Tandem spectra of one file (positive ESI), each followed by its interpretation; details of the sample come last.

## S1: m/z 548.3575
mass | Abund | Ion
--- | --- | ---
57.071 | 8 | C4H9+
71.087 | 28 | C5H11+
73.029 | 26 | C3H5O2+
73.066 | 6 | C4H9O+
86.061 | 16 | C4H8NO+
87.045 | 11 | C4H7O2+
89.061 | 44 | 
100.113 | 14 | C6H14N+
101.060 | 6 | C5H9O2+
104.071 | 46 | C4H10NO2+
105.070 | 9 | C8H9+
109.102 | 7 | C8H13+
115.076 | 6 | C6H11O2+
117.055 | 100 | C5H9O3+
121.065 | 6 | C8H9O+
133.086 | 27 | 
135.081 | 12 | C9H11O+
135.117 | 6 | C10H15+
161.133 | 8 | C12H17+
165.091 | 6 | C10H13O2+
173.096 | 30 | C12H13O+
187.133 | 18 | C10H19O3+
209.117 | 6 | C12H17O3+
215.180 | 8 | C16H23+
229.196 | 6 | C17H25+
251.127 | 15 | C14H19O4+
291.232 | 7 | C19H31O2+
309.257 | 7 | C23H33+
321.258 | 14 | C24H33+
339.268 | 28 | C24H35O+
340.272 | 7 | 
355.264 | 6 | C24H35O2+
442.334 | 16 | C28H44NO3+
443.334 | 7 | 
515.336 | 7 | 
Call: Ion formula probably C31H50NO7+. Confidence 0.54. Elutes at 15.0 min.

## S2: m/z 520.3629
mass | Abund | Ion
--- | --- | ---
76.040 | 28 | 
104.071 | 24 | 
105.070 | 6 | C8H9+
107.086 | 6 | C8H11+
121.102 | 6 | C9H13+
135.117 | 9 | C10H15+
146.118 | 100 | 
147.119 | 10 | 
149.133 | 7 | C11H17+
159.117 | 6 | C12H15+
161.133 | 9 | C12H17+
175.149 | 6 | C13H19+
177.128 | 6 | C12H17O+
201.165 | 8 | C15H21+
203.144 | 7 | C14H19O+
211.148 | 10 | C16H19+
213.164 | 6 | C16H21+
215.180 | 19 | C16H23+
225.164 | 7 | C17H21+
227.180 | 7 | C17H23+
228.160 | 13 | C12H22NO3+
229.159 | 15 | C16H21O+
229.195 | 8 | C17H25+
239.179 | 6 | C18H23+
243.175 | 7 | C17H23O+
243.211 | 6 | C18H27+
297.221 | 6 | C21H29O+
321.258 | 49 | 
322.264 | 11 | 
339.268 | 72 | C24H35O+
340.272 | 22 | 
357.279 | 21 | C24H37O2+
396.290 | 6 | 
442.331 | 12 | C28H44NO3+ (loss of C2H6O3)
484.379 | 42 | 
485.382 | 16 | 
Call: Ion formula probably C30H50NO6+. Class: Steroids and steroid derivatives. Confidence 0.75. Elutes at 14.9 min.

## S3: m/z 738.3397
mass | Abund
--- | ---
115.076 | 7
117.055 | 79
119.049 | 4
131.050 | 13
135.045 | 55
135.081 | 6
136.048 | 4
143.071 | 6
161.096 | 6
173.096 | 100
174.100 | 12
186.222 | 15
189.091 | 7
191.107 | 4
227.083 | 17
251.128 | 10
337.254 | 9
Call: Low-mass fragments fit 135.081 C9H11O+, 117.055 C5H9O3+, 115.076 C6H11O2+. Elutes at 15.1 min.

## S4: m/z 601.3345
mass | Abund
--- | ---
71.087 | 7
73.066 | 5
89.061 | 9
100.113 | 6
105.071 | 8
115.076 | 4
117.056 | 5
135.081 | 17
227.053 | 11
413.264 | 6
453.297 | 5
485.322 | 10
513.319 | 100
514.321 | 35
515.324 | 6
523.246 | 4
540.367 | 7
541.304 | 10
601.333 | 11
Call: Low-mass fragments fit 135.081 C9H11O+, 105.071 C8H9+, 100.113 C6H14N+, 89.061 C4H9O2+. Elutes at 15.1 min.

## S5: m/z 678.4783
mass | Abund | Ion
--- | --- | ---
57.071 | 11 | C4H9+
71.087 | 34 | C5H11+
85.102 | 20 | C6H13+
87.045 | 19 | C4H7O2+
89.061 | 100 | C4H9O2+
100.113 | 8 | 
121.065 | 11 | C8H9O+
133.086 | 51 | C6H13O3+
143.071 | 10 | 
147.081 | 8 | C10H11O+
149.096 | 6 | C10H13O+
165.091 | 11 | C10H13O2+
177.113 | 9 | C8H17O4+
209.117 | 4 | C12H17O3+
218.102 | 6 | C9H16NO5+
247.206 | 24 | C17H27O+
248.209 | 4 | 
291.232 | 27 | C19H31O2+
292.236 | 6 | 
339.268 | 6 | C24H35O+
495.265 | 4 | 
Call: [M+NH4]+ of C35H64O11; a weak lead is CC(C)CCCCCCc1ccc(OCCOCCOCCOCCOCCOCCOCCOCCOCCOCCO)cc1 or something close to it. Class: Phenol ethers. Confidence 0.52. Elutes at 15.2 min.
Structure candidates for C35H64O11 [M+NH4]+, most likely first: CCCCCCCCCc1ccc(OCCOCCOCCOCCOCCOCCOCCOCCOCCOCCO)cc1 (29%); CCCCCCC(C)(C)c1ccc(OCCOCCOCCOCCOCCOCCOCCOCCOCCOCCO)cc1 (14%); CC(C)C(C)CC(C)(C)c1ccc(OCCOCCOCCOCCOCCOCCOCCOCCOCCOCCO)cc1 (6%); CC(C)CCCCCCc1ccc(OCCOCCOCCOCCOCCOCCOCCOCCOCCOCCO)cc1 (3%); other (48%)

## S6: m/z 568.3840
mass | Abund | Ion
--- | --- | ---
57.071 | 7 | C4H9+
59.050 | 5 | C3H7O+
71.087 | 10 | C5H11+
85.102 | 7 | C6H13+
87.045 | 6 | C4H7O2+
89.061 | 10 | 
90.092 | 4 | 
100.113 | 6 | 
101.060 | 20 | C5H9O2+
115.076 | 5 | C6H11O2+
117.055 | 11 | C5H9O3+
119.086 | 11 | C9H11+
134.097 | 16 | 
143.107 | 12 | C8H15O2+
159.065 | 100 | C7H11O4+
160.069 | 7 | 
282.277 | 8 | 
283.282 | 10 | 
310.308 | 8 | 
311.314 | 11 | 
321.257 | 11 | 
335.238 | 4 | 
337.253 | 14 | 
339.268 | 17 | 
340.271 | 5 | 
353.249 | 4 | 
355.263 | 7 | 
425.305 | 8 | C28H41O3+
455.314 | 15 | 
456.318 | 5 | 
482.324 | 13 | C27H46O7+•
515.330 | 6 | 
Call: Likely formula C31H50O8 ([M+NH4]+, ion C31H54NO8+). Confidence 0.84. Elutes at 15.1 min.

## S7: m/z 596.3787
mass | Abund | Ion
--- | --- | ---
71.087 | 15 | C5H11+
73.066 | 12 | C4H9O+
85.102 | 11 | C6H13+
89.061 | 34 | 
90.092 | 13 | C4H12NO+
95.086 | 10 | C7H11+
100.113 | 12 | C6H14N+
101.060 | 63 | C5H9O2+
105.071 | 76 | C8H9+
109.102 | 10 | C8H13+
117.055 | 100 | C5H9O3+
133.086 | 12 | 
135.118 | 12 | C10H15+
145.050 | 14 | C6H9O4+
161.133 | 12 | C12H17+
175.148 | 10 | C13H19+
201.165 | 14 | C15H21+
209.133 | 11 | C16H17+
215.180 | 10 | C16H23+
227.083 | 12 | 
229.159 | 12 | C16H21O+
319.243 | 19 | C24H31+
321.258 | 46 | C24H33+
337.253 | 49 | 
339.268 | 68 | C24H35O+
340.271 | 18 | 
355.262 | 20 | C24H35O2+
357.278 | 23 | C24H37O2+
411.328 | 11 | C28H43O2+
455.315 | 41 | C29H43O4+
456.319 | 14 | 
473.327 | 33 | C29H45O5+
474.331 | 11 | 
501.320 | 38 | C30H45O6+ (loss of C2H9NO3)
502.326 | 11 | 
510.356 | 20 | C29H50O7+•
Call: Ion formula probably C32H54NO9+. Confidence 0.53. Elutes at 15.2 min.

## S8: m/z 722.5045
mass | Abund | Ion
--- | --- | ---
57.071 | 15 | C4H9+
59.050 | 8 | 
71.087 | 35 | C5H11+
73.029 | 4 | C3H5O2+
81.071 | 5 | C6H9+
83.086 | 6 | C6H11+
85.102 | 22 | C6H13+
87.045 | 21 | C4H7O2+
89.061 | 100 | C4H9O2+
90.064 | 4 | 
90.092 | 9 | 
95.086 | 8 | C7H11+
100.113 | 8 | 
109.102 | 5 | C8H13+
115.040 | 5 | C5H7O3+
115.076 | 5 | C6H11O2+
121.065 | 12 | C8H9O+
131.071 | 6 | C6H11O3+
133.086 | 47 | C6H13O3+
135.081 | 6 | C9H11O+
147.080 | 9 | C10H11O+
149.096 | 11 | C10H13O+
163.112 | 4 | C11H15O+
165.091 | 9 | C10H13O2+
177.113 | 8 | C8H17O4+
247.205 | 20 | C17H27O+
248.209 | 4 | 
291.232 | 26 | C19H31O2+
292.235 | 5 | 
337.252 | 4 | C24H33O+
579.535 | 8 | 
580.538 | 8 | 
Call: [M+NH4]+ of C37H68O12; a weak lead is CCCCCCCCCc1ccc(OCCOCCOCCOCCOCCOCCOCCOCCOCCOCCOCCO)cc1 or something close to it. Confidence 0.52. Elutes at 15.2 min.
Structure candidates for C37H68O12 [M+NH4]+, most likely first: CCCCCCCCCc1ccc(OCCOCCOCCOCCOCCOCCOCCOCCOCCOCCOCCO)cc1 (37%); CCCCCCC(C)(C)c1ccc(OCCOCCOCCOCCOCCOCCOCCOCCOCCOCCOCCO)cc1 (11%); CCC(C)CCC(CC)c1ccc(OCCOCCOCCOCCOCCOCCOCCOCCOCCOCCOCCO)cc1 (6%); other (46%)

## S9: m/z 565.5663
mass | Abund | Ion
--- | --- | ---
71.086 | 4 | C5H11+
89.061 | 15 | 
90.092 | 9 | C4H12NO+
100.113 | 6 | C6H14N+
105.070 | 6 | C8H9+
119.086 | 10 | C9H11+
133.086 | 6 | 
281.295 | 21 | C18H37N2+
282.279 | 96 | C18H36NO+
283.283 | 19 | 
299.306 | 21 | C18H39N2O+
309.327 | 22 | C20H41N2+
310.310 | 100 | C20H40NO+
311.314 | 21 | 
327.337 | 20 | C20H43N2O+
337.252 | 5 | 
383.294 | 8 | 
416.308 | 7 | 
Call: [M+H]+ of C36H72N2O2; probably N-[2-(hexadecanoylamino)ethyl]octadecanamide, CCCCCCCCCCCCCCCCCC(=O)NCCNC(=O)CCCCCCCCCCCCCCC or a near isomer. Confidence 0.71. Elutes at 15.1 min.
Structure candidates for C36H72N2O2 [M+H]+, most likely first: N-[2-(hexadecanoylamino)ethyl]octadecanamide, CCCCCCCCCCCCCCCCCC(=O)NCCNC(=O)CCCCCCCCCCCCCCC (71%); other (29%)

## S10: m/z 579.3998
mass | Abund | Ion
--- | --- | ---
60.057 | 11 | 
71.087 | 4 | C5H11+
76.040 | 20 | C2H6NO2+
81.071 | 4 | C6H9+
89.061 | 5 | 
100.113 | 7 | C6H14N+
105.071 | 5 | C8H9+
115.076 | 11 | C6H11O2+
121.102 | 4 | C9H13+
135.081 | 9 | C9H11O+
135.117 | 5 | C10H15+
149.133 | 7 | C11H17+
158.081 | 15 | C7H12NO3+
161.133 | 7 | C12H17+
175.148 | 9 | C13H19+
189.164 | 4 | C14H21+
201.164 | 15 | C15H21+
211.149 | 5 | C16H19+
215.180 | 14 | C16H23+
229.159 | 5 | C16H21O+
229.195 | 4 | C17H25+
238.144 | 5 | C13H20NO3+
243.211 | 4 | C18H27+
252.159 | 5 | C14H22NO3+
279.195 | 5 | 
304.190 | 5 | C18H26NO3+
321.258 | 21 | 
322.261 | 5 | 
339.268 | 46 | C24H35O+
340.272 | 15 | 
353.248 | 4 | 
355.264 | 7 | C24H35O2+
414.300 | 100 | C26H40NO3+
415.303 | 32 | 
Call: Likely formula C32H51NO7 ([M+NH4]+, ion C32H55N2O7+). Confidence 0.72. Elutes at 15.1 min.

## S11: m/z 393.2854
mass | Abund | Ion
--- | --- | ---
71.087 | 4 | C5H11+
149.024 | 21 | C8H5O3+
150.027 | 5 | 
376.259 | 100 | C21H34N3O3+ (loss of NH3)
377.263 | 26 | 
Call: Ion formula probably C21H37N4O3+. Confidence 0.64. Elutes at 15.0 min.
Structure candidates for C21H33N3O3 [M+NH4]+, most likely first: CC(C)(C)C(=O)Nc1cc(NC(=O)C(C)(C)C)cc(NC(=O)C(C)(C)C)c1 (25%); other (75%)

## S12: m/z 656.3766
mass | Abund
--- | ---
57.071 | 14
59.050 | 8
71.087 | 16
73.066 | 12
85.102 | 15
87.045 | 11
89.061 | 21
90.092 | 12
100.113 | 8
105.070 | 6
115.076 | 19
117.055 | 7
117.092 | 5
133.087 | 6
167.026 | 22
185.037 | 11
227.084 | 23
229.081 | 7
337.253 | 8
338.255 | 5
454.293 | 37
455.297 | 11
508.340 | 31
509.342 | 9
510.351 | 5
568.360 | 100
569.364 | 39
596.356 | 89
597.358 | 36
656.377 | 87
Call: Neutral losses: C2H4O2 to 596.356. Low-mass fragments fit 133.087 C6H13O3+, 117.092 C6H13O2+, 117.055 C5H9O3+, 115.076 C6H11O2+, 105.070 C8H9+, 100.113 C6H14N+, 90.092 C4H12NO+, 89.061 C4H9O2+, 87.045 C4H7O2+, 85.102 C6H13+, 73.066 C4H9O+. Elutes at 15.1 min.

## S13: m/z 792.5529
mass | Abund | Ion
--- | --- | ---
57.071 | 30 | C4H9+
67.055 | 22 | C5H7+
69.071 | 11 | C5H9+
71.087 | 31 | C5H11+
79.055 | 18 | C6H7+
81.071 | 28 | C6H9+
83.086 | 12 | C6H11+
85.102 | 22 | C6H13+
87.045 | 100 | C4H7O2+
89.061 | 11 | 
91.055 | 23 | C7H7+
93.071 | 21 | C7H9+
95.086 | 32 | C7H11+
97.102 | 12 | C7H13+
105.071 | 12 | C8H9+
107.086 | 10 | C8H11+
109.102 | 21 | C8H13+
117.055 | 7 | C5H9O3+
117.070 | 12 | C9H9+
119.086 | 15 | C9H11+
123.117 | 9 | C9H15+
131.086 | 14 | C10H11+
133.087 | 8 | 
133.101 | 10 | C10H13+
135.081 | 43 | C9H11O+
145.101 | 10 | C11H13+
164.008 | 7 | 
173.096 | 12 | C12H13O+
184.074 | 54 | C5H15NO4P+
227.084 | 33 | C11H16O3P+
233.190 | 8 | C16H25O+
277.217 | 12 | C18H29O2+
341.305 | 10 | C21H41O3+
651.535 | 44 | C43H71O4+
652.538 | 19 | 
653.543 | 8 | 
Call: Ion formula probably C45H79NO8P+. Class: Glycerophospholipids. Confidence 0.82. Elutes at 15.1 min.

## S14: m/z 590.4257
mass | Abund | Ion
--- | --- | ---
57.071 | 12 | C4H9+
71.087 | 40 | C5H11+
73.029 | 7 | C3H5O2+
73.066 | 4 | C4H9O+
85.102 | 25 | C6H13+
87.045 | 15 | C4H7O2+
89.061 | 100 | 
90.064 | 5 | 
100.113 | 13 | 
105.071 | 4 | C8H9+
115.076 | 24 | C6H11O2+
121.065 | 19 | C8H9O+
133.086 | 58 | 
135.081 | 4 | C9H11O+
146.118 | 7 | 
147.081 | 6 | C10H11O+
163.112 | 5 | C11H15O+
165.091 | 15 | C10H13O2+
177.113 | 13 | 
209.116 | 5 | 
247.206 | 27 | C17H27O+
248.209 | 4 | 
291.232 | 32 | C19H31O2+
292.235 | 6 | 
337.253 | 8 | 
470.207 | 5 | 
484.338 | 5 | 
Call: [M+NH4]+ of C31H56O9; a weak lead is CCCCCCCCCc1ccc(OCCOCCOCCOCCOCCOCCOCCOCCO)cc1 or something close to it. Class: Phenol ethers. Confidence 0.52. Elutes at 15.1 min.
Structure candidates for C31H56O9 [M+NH4]+, most likely first: CCCCCCCCCc1ccc(OCCOCCOCCOCCOCCOCCOCCOCCO)cc1 (42%); CCCCCCC(C)(C)c1ccc(OCCOCCOCCOCCOCCOCCOCCOCCO)cc1 (7%); CCC(C)CCC(CC)c1ccc(OCCOCCOCCOCCOCCOCCOCCOCCO)cc1 (3%); other (48%)

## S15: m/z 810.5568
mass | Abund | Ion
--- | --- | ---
57.071 | 17 | C4H9+
71.087 | 35 | C5H11+
73.066 | 9 | C4H9O+
81.071 | 9 | C6H9+
85.102 | 26 | C6H13+
86.061 | 75 | 
87.045 | 27 | C4H7O2+
89.061 | 100 | C4H9O2+
91.055 | 6 | C7H7+
95.086 | 6 | C7H11+
115.076 | 21 | C6H11O2+
117.055 | 41 | C5H9O3+
119.086 | 6 | C9H11+
121.065 | 13 | C8H9O+
133.086 | 41 | C6H13O3+
135.081 | 70 | C9H11O+
136.085 | 6 | 
147.080 | 11 | C10H11O+
149.096 | 10 | C10H13O+
165.091 | 7 | C10H13O2+
173.097 | 34 | C12H13O+
174.099 | 7 | 
177.113 | 5 | C8H17O4+
184.074 | 19 | C9H12O4+•
191.107 | 9 | C12H15O2+
227.083 | 53 | 
228.086 | 14 | 
229.080 | 27 | 
247.206 | 20 | C17H27O+
264.269 | 11 | C18H34N+
291.232 | 20 | C19H31O2+
325.180 | 7 | C21H25O3+
341.304 | 7 | 
542.379 | 7 | 
Call: Ion formula probably C41H80NO14+. A better scan would help confirm this. Confidence 0.73. Elutes at 15.0 min.

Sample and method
Species: Fusarium fujikuroi
Mass spectrometer: Q Exactive
Study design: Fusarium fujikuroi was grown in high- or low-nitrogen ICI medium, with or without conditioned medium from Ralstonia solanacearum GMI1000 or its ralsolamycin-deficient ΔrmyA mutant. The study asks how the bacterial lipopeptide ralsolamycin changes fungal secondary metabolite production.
Material: culture extract
Treatment: unconditioned medium control
Medium: high-nitrogen ICI medium (60 mM NH4NO3)
Data set: Fusarium
Repository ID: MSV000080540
